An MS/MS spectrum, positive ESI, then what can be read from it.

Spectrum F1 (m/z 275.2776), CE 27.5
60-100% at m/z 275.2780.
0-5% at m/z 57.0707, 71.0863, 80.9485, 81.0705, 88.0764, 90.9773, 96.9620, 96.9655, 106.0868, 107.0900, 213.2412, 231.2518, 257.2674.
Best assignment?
Composition C16H36NO2+; not identified further. The selected precursor is its M+1 isotope peak. It comes off at 1.3 min.

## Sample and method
Organism: Homo sapiens
Instrument: Thermo Q Exactive Orbitrap
Extract: acetonitrile phase (polar lipids)
Material: adipose tissue
Clinical group: healthy
This injection: chromatography: Reversed phase; Thermo Accucore C18 (150 x 2.1mm,2.6um); extraction phase: ACN; sample source: Abdominal WAT
Title: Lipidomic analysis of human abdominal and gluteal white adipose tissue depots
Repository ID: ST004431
